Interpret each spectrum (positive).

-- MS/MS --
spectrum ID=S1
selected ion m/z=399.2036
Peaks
70.0651	1000 <C4H8N+>
86.0964	46 <C5H12N+>
116.0705	97 <C5H10NO2+>
120.0807	67 <C8H10N+>
127.0865	152 <C6H11N2O+>
132.0807	74 <C9H10N+>
137.0710	58 <C7H9N2O+>
138.0787	58
155.0814	327 <C7H11N2O2+>
217.1337	284 <C13H17N2O+>
245.1287	42 <C14H17N2O2+>
252.1343	36
256.1444	235 <C15H18N3O+>
284.1396	641 <C16H18N3O2+>
Assignment: C21H27N4O4+; most likely C21H26N4O4 as [M+H]+. No structure assigned. Observed at 288 s.

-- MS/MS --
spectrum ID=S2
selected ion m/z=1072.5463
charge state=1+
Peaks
120.0808	170 <C8H10N+>
155.0815	365 <C7H11N2O2+>
183.1494	603 <C10H19N2O+>
208.0972	572 <C11H14NO3+>
230.1140	301
252.1348	242 <C12H18N3O3+>
301.1518	141
333.1452	165
337.2241	1000 <C17H29N4O3+>
365.2191	656
480.2137	159
594.3253	989
666.3569	248
844.4230	376
Assignment: Ion formula probably C53H74N11O13+. Observed at 295 s.

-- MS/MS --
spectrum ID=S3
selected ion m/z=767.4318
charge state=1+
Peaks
86.0962	49 <C5H12N+>
147.0762	116 <C5H11N2O3+>
169.1334	128 <C9H17N2O+>
183.1491	89 <C10H19N2O+>
187.1075	120 <C8H15N2O3+>
197.1283	39
211.1440	75 <C11H19N2O2+>
212.1030	50 <C9H14N3O3+>
215.1027	50 <C9H15N2O4+>
227.1027	40 <C10H15N2O4+>
244.1291	1000 <C10H18N3O4+>
425.2396	56
440.2502	232
524.3077	135
Assignment: C35H59N8O11+; most likely C35H58N8O11 as [M+H]+. No structure assigned. This scan alone may not settle the call. Observed at 262 s.

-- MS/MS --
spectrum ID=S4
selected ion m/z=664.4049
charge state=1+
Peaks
86.0964	26
130.0500	44 <C5H8NO3+>
147.0765	147 <C5H11N2O3+>
169.1337	115 <C9H17N2O+>
169.1700	54 <C10H21N2+>
197.1650	180 <C11H21N2O+>
225.1601	196 <C12H21N2O2+>
227.1030	44
230.1139	29
244.1294	1000 <C10H18N3O4+>
322.2128	115 <C17H28N3O3+>
393.2868	55 <C21H37N4O3+>
421.2816	53 <C22H37N4O4+>
440.2506	39
Assignment: C32H54N7O8+; most likely C32H53N7O8 as [M+H]+. No structure assigned. Class: Carboxylic acids and derivatives. Observed at 274 s.

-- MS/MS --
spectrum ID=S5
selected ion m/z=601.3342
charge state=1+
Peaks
86.0962	76 <C5H12N+>
120.0806	116 <C8H10N+>
127.0864	362 <C6H11N2O+>
155.0813	200 <C7H11N2O2+>
183.1490	776 <C10H19N2O+>
203.1388	93 <C9H19N2O3+>
211.1440	386 <C11H19N2O2+>
217.1336	77 <C13H17N2O+>
284.1395	126 <C16H18N3O2+>
300.1918	1000 <C14H26N3O4+>
302.1501	83 <C16H20N3O3+>
399.2026	67 <C21H27N4O4+>
447.2591	75 <C23H35N4O5+>
512.2847	64 <C27H38N5O5+ (C3H7NO2 lost)>
Assignment: C30H45N6O7+; most likely C30H44N6O7 as [M+H]+. No structure assigned. This scan alone may not settle the call. Observed at 276 s.

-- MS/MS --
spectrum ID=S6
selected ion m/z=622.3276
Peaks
89.0597	187
116.0706	298 <C5H10NO2+>
136.0757	134 <C8H10NO+>
183.1493	773 <C10H19N2O+>
185.0922	117 <C8H13N2O3+>
211.1442	454 <C11H19N2O2+>
217.1338	888 <C13H17N2O+>
218.1370	329
219.1396	138
245.1287	490 <C14H17N2O2+>
246.1319	203
263.1409	281 <C17H17N3+•>
360.1937	1000
362.1971	123
Assignment: Tentatively CC(C)C(NC(=O)C(N)Cc1ccc(O)cc1)C(=O)N1CCCC1C(=O)NC(Cc1ccccc1)C(=O)N1CCCC1C(=O)O or a related isomer (C33H43N5O7, [M+H]+). Observed at 276 s.
Chance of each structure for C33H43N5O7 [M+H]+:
- 41% CC(C)C(NC(=O)C(N)Cc1ccc(O)cc1)C(=O)N1CCCC1C(=O)NC(Cc1ccccc1)C(=O)N1CCCC1C(=O)O
- 8% CC(C)C(N)C(=O)NC(Cc1ccc(O)cc1)C(=O)N1CCCC1C(=O)NC(Cc1ccccc1)C(=O)N1CCCC1C(=O)O (in silico)
- 51% something else

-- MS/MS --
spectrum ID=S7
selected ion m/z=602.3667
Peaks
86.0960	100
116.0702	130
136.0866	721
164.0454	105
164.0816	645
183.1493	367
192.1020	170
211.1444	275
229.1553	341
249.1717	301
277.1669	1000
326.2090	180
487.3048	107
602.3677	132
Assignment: Small ions: 136.0866 C7H10N3+, 116.0702 C5H10NO2+, 86.0960 C5H12N+. Formula: undetermined. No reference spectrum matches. Observed at 290 s.

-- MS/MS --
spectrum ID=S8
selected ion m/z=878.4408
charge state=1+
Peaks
120.0807	126 <C8H10N+>
132.0767	158 <C4H10N3O2+>
209.0559	91 <C9H9N2O4+>
226.0826	322
233.1289	503 <C13H17N2O2+>
243.1091	865
261.1237	406 <C14H17N2O3+>
279.1346	76
373.1515	123
376.1875	416
390.1781	1000
489.2715	94
503.2609	384
763.3754	73 <C38H51N8O9+>
Assignment: C43H60N9O11+; most likely C43H59N9O11 as [M+H]+. No structure assigned. Observed at 290 s.

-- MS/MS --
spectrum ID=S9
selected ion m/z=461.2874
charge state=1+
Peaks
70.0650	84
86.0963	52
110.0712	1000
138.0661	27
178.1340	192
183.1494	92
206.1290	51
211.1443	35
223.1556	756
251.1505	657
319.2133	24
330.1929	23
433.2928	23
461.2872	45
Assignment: Small ions: 110.0712 C5H8N3+, 86.0963 C5H12N+, 70.0650 C4H8N+. Often a marker: 110.0712 (histidine immonium); isomers are possible. Formula candidates: C23H37N6O4+ 0.25. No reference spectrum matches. Observed at 269 s.

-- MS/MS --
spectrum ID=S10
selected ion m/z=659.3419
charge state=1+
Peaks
120.0808	259 <C8H10N+>
141.1023	331 <C7H13N2O+>
169.0975	184 <C8H13N2O2+>
199.1081	284 <C9H15N2O3+>
217.1344	174 <C13H17N2O+>
227.1033	450
229.1191	188
245.1301	83
263.1399	303 <C14H19N2O3+>
316.1668	91
344.1830	1000
360.1932	584
491.2518	155
659.3455	175 <C32H47N6O9+ precursor>
Assignment: C32H47N6O9+; most likely C32H46N6O9 as [M+H]+. No structure assigned. Class: Carboxylic acids and derivatives. This scan alone may not settle the call. Observed at 282 s.
Chance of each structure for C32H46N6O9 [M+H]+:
- 19% CC(N)C(=O)N1CCCC1C(=O)NC(Cc1ccccc1)C(=O)N1CCCC1C(=O)NC(CCC(=O)O)C(=O)NC(C(=O)O)C(C)C (in silico)
- 81% something else

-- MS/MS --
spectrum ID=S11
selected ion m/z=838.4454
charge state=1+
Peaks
155.0812	454 <C7H11N2O2+>
183.1490	613 <C10H19N2O+>
184.1521	188
217.1332	196 <C13H17N2O+>
230.1136	684 <C9H16N3O4+>
231.1165	201
252.1344	291 <C12H18N3O3+>
337.2231	993
338.2264	642 <C10H28N9O4+>
365.2180	638
366.2212	494
594.3236	515
595.3268	1000
610.3423	300
Assignment: C41H60N9O10+; most likely C41H59N9O10 as [M+H]+. No structure assigned. Observed at 271 s.
Chance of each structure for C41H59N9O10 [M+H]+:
- 11% CCC(C)C(NC(=O)C1CCCN1C(=O)CNC(=O)C1CCCN1C(=O)C(Cc1ccccc1)NC(=O)C1CCCN1)C(=O)N1CCCC1C(=O)NC(CC(N)=O)C(=O)O
- 89% something else

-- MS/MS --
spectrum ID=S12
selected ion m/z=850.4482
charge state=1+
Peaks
132.0808	450 <C9H10N+>
167.0816	145 <C8H11N2O2+>
183.1495	97 <C10H19N2O+>
201.1389	940 <C13H17N2+>
229.1340	416 <C14H17N2O+>
230.1140	481
257.1290	1000 <C15H17N2O2+>
349.2242	358 <C18H29N4O3+>
377.2198	156
411.2041	561
496.2925	76
593.3456	424
621.3403	657
850.4451	646 <C42H60N9O10+ precursor>
Assignment: Ion formula probably C42H60N9O10+. Observed at 274 s.

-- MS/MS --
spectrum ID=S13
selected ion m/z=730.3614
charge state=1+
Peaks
84.0820	158
129.1042	217
130.0883	67
147.1152	174
167.0844	45 <C5H15N2O2S+>
217.1375	416 <C10H21N2OS+>
226.1592	271 <C16H20N+>
244.1387	66
244.1700	1000 <C16H22NO+>
245.1332	58 <C19H17+>
340.1390	155
391.2420	47
487.2095	34
488.2958	130
Assignment: C35H52N7O8S+; most likely C35H51N7O8S as [M+H]+. No structure assigned. Observed at 262 s.
Chance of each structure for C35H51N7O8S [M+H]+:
- 20% CSCCC(NC(=O)C1CCC(=O)N1)C(=O)N1CCCC1C(=O)NC(Cc1ccccc1)C(=O)N1CCCC1C(=O)NC(CCCCN)C(=O)O (in silico)
- 80% something else

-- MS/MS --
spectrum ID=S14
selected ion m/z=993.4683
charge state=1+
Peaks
101.0709	216 <C4H9N2O+>
120.0808	216 <C8H10N+>
230.0780	364
233.1293	1000 <C13H17N2O2+>
234.1323	312
261.1241	743 <C14H17N2O3+>
358.1367	550
376.1885	642
377.1917	354
505.2054	381
506.2067	329
601.2686	218
618.2905	328
619.2916	533
Assignment: Ion formula probably C47H65N10O14+. Observed at 295 s.

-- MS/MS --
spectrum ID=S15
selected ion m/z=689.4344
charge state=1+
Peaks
86.0963	28
110.0712	299 <C5H8N3+>
178.1341	77 <C10H16N3+>
183.1494	115 <C10H19N2O+>
206.1291	22
211.1444	76 <C11H19N2O2+>
223.1558	394 <C11H19N4O+>
229.1551	1000 <C11H21N2O3+>
251.1506	360 <C12H19N4O2+>
342.2394	23
433.2934	22
439.2924	190
461.2878	131
689.4335	145 <C34H57N8O7+ precursor>
Assignment: Tentatively CC(C)CC(NC(=O)C1CCCN1C(=O)C(CC(C)C)NC(=O)C1CCCN1C(=O)C(CC(C)C)NC(=O)C(N)Cc1cnc[nH]1)C(=O)O or a related isomer (C34H56N8O7, [M+H]+). Observed at 270 s.
Chance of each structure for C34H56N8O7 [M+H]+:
- 31% CC(C)CC(NC(=O)C1CCCN1C(=O)C(CC(C)C)NC(=O)C1CCCN1C(=O)C(CC(C)C)NC(=O)C(N)Cc1cnc[nH]1)C(=O)O
- 4% CC(C)CC(N)C(=O)NC(Cc1cnc[nH]1)C(=O)NC(CC(C)C)C(=O)N1CCCC1C(=O)NC(CC(C)C)C(=O)N1CCCC1C(=O)O
- 65% something else

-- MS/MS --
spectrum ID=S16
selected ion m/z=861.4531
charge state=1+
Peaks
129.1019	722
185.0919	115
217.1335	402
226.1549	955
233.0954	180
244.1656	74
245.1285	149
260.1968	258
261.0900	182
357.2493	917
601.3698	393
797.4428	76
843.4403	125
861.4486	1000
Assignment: Precursor loses H2O to 843.4403. Small ions: 129.1019 C6H13N2O+. Formula: undetermined. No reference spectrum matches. Observed at 282 s.

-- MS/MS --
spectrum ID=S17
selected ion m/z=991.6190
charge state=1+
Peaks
116.0706	72 <C5H10NO2+>
183.1494	312 <C10H19N2O+>
200.1394	24
211.1443	382 <C11H19N2O2+>
229.1550	247 <C11H21N2O3+>
324.2283	291 <C17H30N3O3+>
326.2077	541
341.1819	21
439.2917	1000
553.3332	40
Assignment: Ion formula probably C48H83N10O12+. This ion alone may not settle the call. Observed at 262 s.

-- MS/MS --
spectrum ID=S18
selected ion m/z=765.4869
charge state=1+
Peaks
147.0764	115 <C5H11N2O3+>
169.1337	116 <C9H17N2O+>
183.1495	42 <C10H19N2O+>
185.1650	116 <C10H21N2O+>
197.1286	48 <C10H17N2O2+>
211.1443	55 <C11H19N2O2+>
213.1601	112 <C11H21N2O2+>
244.1295	1000
310.2131	105 <C16H28N3O3+>
326.2443	52 <C17H32N3O3+>
409.2816	43
423.2973	68
440.2510	260 <C20H34N5O6+>
522.3646	104
Assignment: C37H65N8O9+; most likely C37H64N8O9 as [M+H]+. No structure assigned. Observed at 285 s.

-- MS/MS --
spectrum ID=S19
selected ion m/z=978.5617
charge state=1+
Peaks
226.1190	357 <C10H16N3O3+>
229.1551	396 <C11H21N2O3+>
326.2080	1000
340.1621	477
425.2520	136
453.2463	313
522.2681	106
540.2771	57
625.3672	58
635.3517	242
636.3355	105
653.3619	519
778.4455	135
978.5574	62 <C45H76N11O13+ precursor>
Assignment: C45H76N11O13+; most likely C45H75N11O13 as [M+H]+. No structure assigned. Observed at 285 s.

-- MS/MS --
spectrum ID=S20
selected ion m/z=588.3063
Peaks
86.0963	105 <C5H12N+>
110.0712	141 <C5H8N3+>
116.0705	149 <C5H10NO2+>
122.0712	378 <C6H8N3+>
150.0662	357 <C7H8N3O+>
169.1337	102 <C9H17N2O+>
183.1494	429 <C10H19N2O+>
211.1080	177 <C10H15N2O3+>
211.1444	374 <C11H19N2O2+>
229.1552	710 <C11H21N2O3+>
235.1559	593 <C12H19N4O+>
263.1507	1000 <C13H19N4O2+>
326.2082	218 <C16H28N3O4+>
473.2879	271
Assignment: Ion formula probably C29H42N5O8+. This scan alone may not settle the call. Observed at 268 s.
Chance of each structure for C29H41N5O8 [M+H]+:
- 14% CC(C)C(NC(=O)C(CCC(=O)O)NC(=O)C1CCCN1C(=O)C(Cc1ccccc1)NC(=O)C1CCCN1)C(=O)O (in silico)
- 86% something else

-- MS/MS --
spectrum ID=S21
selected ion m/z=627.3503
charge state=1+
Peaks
127.0865	108 <C6H11N2O+>
155.0814	145 <C7H11N2O2+>
183.1494	35
217.1337	171 <C13H17N2O+>
229.1548	811 <C11H21N2O3+>
245.1287	106 <C14H17N2O2+>
270.1449	38
286.1765	268 <C13H24N3O4+>
337.2235	58 <C17H29N4O3+>
365.2187	33
383.2290	1000 <C18H31N4O5+>
399.2032	46 <C21H27N4O4+>
530.2962	56 <C27H40N5O6+ (C5H7NO lost)>
627.3489	75 <C32H47N6O7+ precursor>
Assignment: Likely Isoleucine, L-prolyl-phenylalanyl-prolylglycyl-prolyl-, CCC(C)C(NC(=O)C1CCCN1C(=O)CNC(=O)C1CCCN1C(=O)C(Cc1ccccc1)NC(=O)C1CCCN1)C(=O)O or a close isomer (C32H46N6O7, [M+H]+). Class: Polypeptides. Observed at 276 s.
Chance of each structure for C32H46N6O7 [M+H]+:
- 72% Isoleucine, L-prolyl-phenylalanyl-prolylglycyl-prolyl-, CCC(C)C(NC(=O)C1CCCN1C(=O)CNC(=O)C1CCCN1C(=O)C(Cc1ccccc1)NC(=O)C1CCCN1)C(=O)O
- 3% CC(C)CC(NC(=O)C1CCCN1C(=O)CNC(=O)C1CCCN1C(=O)C(Cc1ccccc1)NC(=O)C1CCCN1)C(=O)O (in silico)
- 25% something else

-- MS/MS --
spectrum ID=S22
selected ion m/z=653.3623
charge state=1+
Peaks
86.0962	113 <C5H12N+>
115.0864	120 <C5H11N2O+>
183.1493	99 <C10H19N2O+>
217.1185	244 <C9H17N2O4+>
226.1189	403 <C10H16N3O3+>
229.1550	102 <C11H21N2O3+>
244.1295	166
314.1716	1000
326.2079	179
327.2110	146
340.1622	403 <C14H22N5O5+>
453.2464	170
522.2671	94 <C23H36N7O7+>
524.3082	196 <C25H42N5O7+>
Assignment: C29H49N8O9+; most likely C29H48N8O9 as [M+H]+. No structure assigned. This scan alone may not settle the call. Observed at 292 s.

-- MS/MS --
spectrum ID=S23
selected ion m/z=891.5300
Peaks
155.0815	296 <C7H11N2O2+>
183.1494	501 <C10H19N2O+>
211.1443	194 <C11H19N2O2+>
229.1551	230 <C11H21N2O3+>
233.1286	224 <C13H17N2O2+>
326.2077	369
330.2026	217
337.2236	532 <C17H29N4O3+>
340.1618	205
365.2184	396
453.2455	313
484.2762	1000
538.3334	193
566.3288	437
Assignment: C42H71N10O11+; most likely C42H70N10O11 as [M+H]+. No structure assigned. Observed at 290 s.

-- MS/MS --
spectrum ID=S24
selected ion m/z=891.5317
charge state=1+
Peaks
226.1189	274 <C10H16N3O3+>
229.1550	403 <C11H21N2O3+>
321.1927	83 <C16H25N4O3+>
326.2078	885
340.1620	454
408.2253	98
425.2519	201
436.2204	93
453.2462	683
521.3085	92
538.3348	442
549.3035	146
566.3300	1000
891.5286	540 <C42H71N10O11+ precursor>
Assignment: Tentatively CCC(C)C(NC(=O)C(CC(N)=O)NC(=O)C(CCC(N)=O)NC(=O)C1CCCN1C(=O)C(N)CC(C)C)C(=O)N1CCCC1C(=O)N1CCCC1C(=O)NC(CC(C)C)C(=O)O or a related isomer (C42H70N10O11, [M+H]+). Observed at 281 s.
Chance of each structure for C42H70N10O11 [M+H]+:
- 13% CCC(C)C(NC(=O)C(CC(N)=O)NC(=O)C(CCC(N)=O)NC(=O)C1CCCN1C(=O)C(N)CC(C)C)C(=O)N1CCCC1C(=O)N1CCCC1C(=O)NC(CC(C)C)C(=O)O
- 87% something else

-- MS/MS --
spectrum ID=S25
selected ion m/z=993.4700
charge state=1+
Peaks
229.1547	225 <C11H21N2O3+>
230.0770	286 <C8H12N3O5+>
233.1284	1000 <C13H17N2O2+>
261.1232	755 <C14H17N2O3+>
341.1091	344
358.1353	773
376.1868	744
488.1768	220
489.2694	233
505.2033	758
601.2609	397
618.2865	805
878.4002	240
993.4825	210
Assignment: C47H65N10O14+; most likely C47H64N10O14 as [M+H]+. No structure assigned. Observed at 291 s.

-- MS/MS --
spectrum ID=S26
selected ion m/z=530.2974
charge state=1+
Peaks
71.0684	529
86.0963	319 <C5H12N+>
120.0807	434 <C8H10N+>
127.0865	585 <C6H11N2O+>
155.0814	410 <C7H11N2O2+>
217.1339	406 <C13H17N2O+>
229.1551	963 <C11H21N2O3+>
230.1582	1000
231.1603	551 <C13H19N4+>
244.1296	445 <C10H18N3O4+>
287.1797	455 <C22H23+>
288.1823	348 <C15H22N5O+>
384.2326	370
385.2353	470 <C22H31N3O3+•>
Assignment: Ion formula probably C27H40N5O6+. Observed at 267 s.

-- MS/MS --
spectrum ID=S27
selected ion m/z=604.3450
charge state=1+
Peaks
110.0712	251 <C5H8N3+>
116.0705	228 <C5H10NO2+>
166.0611	1000 <C7H8N3O2+>
183.1493	651 <C10H19N2O+>
211.1443	543 <C11H19N2O2+>
229.1550	106 <C11H21N2O3+>
251.1505	141 <C12H19N4O2+>
261.1348	252 <C13H17N4O2+>
279.1457	719 <C13H19N4O3+>
326.2078	406
376.1988	212 <C18H26N5O4+>
461.2871	85 <C23H37N6O4+>
489.2817	260 <C24H37N6O5+>
604.3455	83 <C29H46N7O7+ precursor>
Assignment: C29H46N7O7+; most likely C29H45N7O7 as [M+H]+. No structure assigned. Class: Polypeptides. This scan alone may not settle the call. Observed at 290 s.

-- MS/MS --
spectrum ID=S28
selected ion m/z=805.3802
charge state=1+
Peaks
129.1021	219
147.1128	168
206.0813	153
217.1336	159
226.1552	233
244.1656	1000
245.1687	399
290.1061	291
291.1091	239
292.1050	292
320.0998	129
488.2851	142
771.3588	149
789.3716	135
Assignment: Small ions: 147.1128 C6H15N2O2+, 129.1021 C6H13N2O+. Formula: undetermined. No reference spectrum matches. Observed at 272 s.

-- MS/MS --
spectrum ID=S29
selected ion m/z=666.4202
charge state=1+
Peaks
86.0962	295 <C5H12N+>
87.0550	173 <C3H7N2O+>
183.1490	1000 <C10H19N2O+>
211.1440	670 <C11H19N2O2+>
212.1029	600 <C9H14N3O3+>
226.1187	373 <C10H16N3O3+>
325.1871	458 <C15H25N4O4+>
342.2388	471
357.2130	692 <C16H29N4O5+>
422.2383	205 <C20H32N5O5+>
456.2819	157 <C21H38N5O6+>
535.3228	151 <C26H43N6O6+>
553.3337	180 <C26H45N6O7+>
666.4166	746 <C32H56N7O8+ precursor>
Assignment: C32H56N7O8+; most likely C32H55N7O8 as [M+H]+. No structure assigned. This scan alone may not settle the call. Observed at 282 s.

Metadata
Organism or sample type: Escherichia coli
Instrument: Orbitrap ID-X
Study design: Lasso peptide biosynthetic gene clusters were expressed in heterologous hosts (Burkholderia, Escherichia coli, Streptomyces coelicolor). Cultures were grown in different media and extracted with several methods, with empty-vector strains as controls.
Run details: method: Orbitrap ID-X LC-MS/MS; extract: XAD resin; medium: LB
Study: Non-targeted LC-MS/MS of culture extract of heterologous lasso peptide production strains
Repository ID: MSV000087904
